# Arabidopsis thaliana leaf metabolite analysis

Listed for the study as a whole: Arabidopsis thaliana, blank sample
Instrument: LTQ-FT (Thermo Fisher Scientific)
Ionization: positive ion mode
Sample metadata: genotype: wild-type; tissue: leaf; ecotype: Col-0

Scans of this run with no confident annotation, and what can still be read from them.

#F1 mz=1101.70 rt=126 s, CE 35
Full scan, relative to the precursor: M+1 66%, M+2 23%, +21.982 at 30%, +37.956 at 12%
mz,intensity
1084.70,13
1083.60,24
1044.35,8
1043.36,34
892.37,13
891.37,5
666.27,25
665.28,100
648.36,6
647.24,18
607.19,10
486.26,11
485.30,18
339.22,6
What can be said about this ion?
Tentatively Aureobasidin A, CCC(C)C1NC(=O)C2CCCN2C(=O)C(Cc2ccccc2)N(C)C(=O)C(Cc2ccccc2)NC(=O)C(C(C)C)N(C)C(=O)C(C(C)CC)OC(=O)C(C(C)(C)O)N(C)C(=O)C(CC(C)C)NC(=O)C(C(C)C)N(C)C1=O or a related isomer (C60H92N8O11, [M+H]+). A better scan would help confirm this.
Chance of each structure for C60H92N8O11 [M+H]+: Aureobasidin A, CCC(C)C1NC(=O)C2CCCN2C(=O)C(Cc2ccccc2)N(C)C(=O)C(Cc2ccccc2)NC(=O)C(C(C)C)N(C)C(=O)C(C(C)CC)OC(=O)C(C(C)(C)O)N(C)C(=O)C(CC(C)C)NC(=O)C(C(C)C)N(C)C1=O (0.52) | CCC(C)C1OC(=O)C(C(C)(C)O)N(C)C(=O)C(CC(C)C)NC(=O)C(C(C)C)N(C)C(=O)C(CC(C)C)NC(=O)C2CCCN2C(=O)C(Cc2ccccc2)N(C)C(=O)C(Cc2ccccc2)NC(=O)C(C(C)C)N(C)C1=O (0.03) | not listed (0.45)

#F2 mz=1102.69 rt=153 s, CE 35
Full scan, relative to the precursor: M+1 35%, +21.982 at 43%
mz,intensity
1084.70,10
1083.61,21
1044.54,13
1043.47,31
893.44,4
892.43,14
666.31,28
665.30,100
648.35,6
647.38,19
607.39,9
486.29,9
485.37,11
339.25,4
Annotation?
Tentatively Aureobasidin A, CCC(C)C1NC(=O)C2CCCN2C(=O)C(Cc2ccccc2)N(C)C(=O)C(Cc2ccccc2)NC(=O)C(C(C)C)N(C)C(=O)C(C(C)CC)OC(=O)C(C(C)(C)O)N(C)C(=O)C(CC(C)C)NC(=O)C(C(C)C)N(C)C1=O or a related isomer (C60H92N8O11, [M+H]+). The selected precursor is its M+1 isotope peak.

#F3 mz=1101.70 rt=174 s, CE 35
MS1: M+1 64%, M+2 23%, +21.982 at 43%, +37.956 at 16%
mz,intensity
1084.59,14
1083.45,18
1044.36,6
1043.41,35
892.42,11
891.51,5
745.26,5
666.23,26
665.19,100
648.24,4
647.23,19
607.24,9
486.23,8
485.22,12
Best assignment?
Tentatively Aureobasidin A, CCC(C)C1NC(=O)C2CCCN2C(=O)C(Cc2ccccc2)N(C)C(=O)C(Cc2ccccc2)NC(=O)C(C(C)C)N(C)C(=O)C(C(C)CC)OC(=O)C(C(C)(C)O)N(C)C(=O)C(CC(C)C)NC(=O)C(C(C)C)N(C)C1=O or a related isomer (C60H92N8O11, [M+H]+). A better scan would help confirm this.
Chance of each structure for C60H92N8O11 [M+H]+: Aureobasidin A, CCC(C)C1NC(=O)C2CCCN2C(=O)C(Cc2ccccc2)N(C)C(=O)C(Cc2ccccc2)NC(=O)C(C(C)C)N(C)C(=O)C(C(C)CC)OC(=O)C(C(C)(C)O)N(C)C(=O)C(CC(C)C)NC(=O)C(C(C)C)N(C)C1=O (0.52) | CCC(C)C1OC(=O)C(C(C)(C)O)N(C)C(=O)C(CC(C)C)NC(=O)C(C(C)C)N(C)C(=O)C(CC(C)C)NC(=O)C2CCCN2C(=O)C(Cc2ccccc2)N(C)C(=O)C(Cc2ccccc2)NC(=O)C(C(C)C)N(C)C1=O (0.07) | CCC(C)C1NC(=O)C2CCCN2C(=O)C(Cc2ccccc2)N(C)C(=O)C(Cc2ccccc2)NC(=O)C(C(C)C)N(C)C(=O)C(C(C)CC)OC(=O)C(C(O)CC)N(C)C(=O)C(CC(C)C)NC(=O)C(C(C)C)N(C)C1=O (0.03) | not listed (0.38)

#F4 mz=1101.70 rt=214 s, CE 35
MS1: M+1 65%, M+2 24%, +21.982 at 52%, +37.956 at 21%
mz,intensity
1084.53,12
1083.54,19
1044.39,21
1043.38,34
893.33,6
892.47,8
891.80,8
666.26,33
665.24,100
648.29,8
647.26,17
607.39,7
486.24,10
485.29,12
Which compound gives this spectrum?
Tentatively Aureobasidin A, CCC(C)C1NC(=O)C2CCCN2C(=O)C(Cc2ccccc2)N(C)C(=O)C(Cc2ccccc2)NC(=O)C(C(C)C)N(C)C(=O)C(C(C)CC)OC(=O)C(C(C)(C)O)N(C)C(=O)C(CC(C)C)NC(=O)C(C(C)C)N(C)C1=O or a related isomer (C60H92N8O11, [M+H]+). A better scan would help confirm this.
Chance of each structure for C60H92N8O11 [M+H]+: Aureobasidin A, CCC(C)C1NC(=O)C2CCCN2C(=O)C(Cc2ccccc2)N(C)C(=O)C(Cc2ccccc2)NC(=O)C(C(C)C)N(C)C(=O)C(C(C)CC)OC(=O)C(C(C)(C)O)N(C)C(=O)C(CC(C)C)NC(=O)C(C(C)C)N(C)C1=O (0.52) | not listed (0.48)

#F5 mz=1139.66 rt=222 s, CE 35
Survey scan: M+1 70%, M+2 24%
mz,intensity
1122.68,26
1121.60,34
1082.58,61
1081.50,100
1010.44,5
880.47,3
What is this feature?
Best ion formula, uncertain: C60H92KN8O11+. This ion alone may not settle the call.

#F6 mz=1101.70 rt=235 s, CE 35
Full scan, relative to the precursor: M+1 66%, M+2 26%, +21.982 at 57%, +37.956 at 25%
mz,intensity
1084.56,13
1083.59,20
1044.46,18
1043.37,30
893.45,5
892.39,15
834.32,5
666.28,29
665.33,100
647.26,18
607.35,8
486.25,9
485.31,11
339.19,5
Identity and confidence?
Tentatively Aureobasidin A, CCC(C)C1NC(=O)C2CCCN2C(=O)C(Cc2ccccc2)N(C)C(=O)C(Cc2ccccc2)NC(=O)C(C(C)C)N(C)C(=O)C(C(C)CC)OC(=O)C(C(C)(C)O)N(C)C(=O)C(CC(C)C)NC(=O)C(C(C)C)N(C)C1=O or a related isomer (C60H92N8O11, [M+H]+). Likely class: Peptidomimetics. A better scan would help confirm this.
Chance of each structure for C60H92N8O11 [M+H]+: Aureobasidin A, CCC(C)C1NC(=O)C2CCCN2C(=O)C(Cc2ccccc2)N(C)C(=O)C(Cc2ccccc2)NC(=O)C(C(C)C)N(C)C(=O)C(C(C)CC)OC(=O)C(C(C)(C)O)N(C)C(=O)C(CC(C)C)NC(=O)C(C(C)C)N(C)C1=O (0.52) | CCC(C)C1OC(=O)C(C(C)(C)O)N(C)C(=O)C(CC(C)C)NC(=O)C(C(C)C)N(C)C(=O)C(CC(C)C)NC(=O)C2CCCN2C(=O)C(Cc2ccccc2)N(C)C(=O)C(Cc2ccccc2)NC(=O)C(C(C)C)N(C)C1=O (0.10) | CCC(C)C1N=C(O)C2CCCN2C(=O)C(C(O)c2ccccc2)N(C)C(=O)C(Cc2ccccc2)N=C(O)C(C(C)C)N(C)C(=O)C(C(C)CC)OC(=O)C(C(C)C)N(C)C(=O)C(CC(C)C)N=C(O)C(C(C)C)N(C)C1=O (0.05) | CCC(C)C1NC(=O)C2CCCN2C(=O)C(Cc2ccccc2)N(C)C(=O)C(Cc2ccccc2)NC(=O)C(C(C)C)N(C)C(=O)C(C(C)CC)OC(=O)C(C(O)CC)N(C)C(=O)C(CC(C)C)NC(=O)C(C(C)C)N(C)C1=O (0.04) | CCC(C)C1NC(=O)C2CCCN2C(=O)C(Cc2ccccc2)N(C)C(=O)C(Cc2ccccc2)NC(=O)C(C(C)C)N(C)C(=O)C(C(C)CC)OC(=O)C(C(C)CO)N(C)C(=O)C(CC(C)C)NC(=O)C(C(C)C)N(C)C1=O (0.03) | not listed (0.26)

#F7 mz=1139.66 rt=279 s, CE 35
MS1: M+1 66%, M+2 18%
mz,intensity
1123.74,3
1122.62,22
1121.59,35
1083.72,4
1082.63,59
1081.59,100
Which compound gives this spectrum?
Tentatively Aureobasidin A, CCC(C)C1NC(=O)C2CCCN2C(=O)C(Cc2ccccc2)N(C)C(=O)C(Cc2ccccc2)NC(=O)C(C(C)C)N(C)C(=O)C(C(C)CC)OC(=O)C(C(C)(C)O)N(C)C(=O)C(CC(C)C)NC(=O)C(C(C)C)N(C)C1=O or a related isomer (C60H92N8O11, [M+K]+). This ion alone may not settle the call.

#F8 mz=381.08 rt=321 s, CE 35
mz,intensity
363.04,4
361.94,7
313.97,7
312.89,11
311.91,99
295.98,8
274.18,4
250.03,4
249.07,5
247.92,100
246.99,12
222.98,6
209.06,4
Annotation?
Likely inorganic or metal-containing ion.
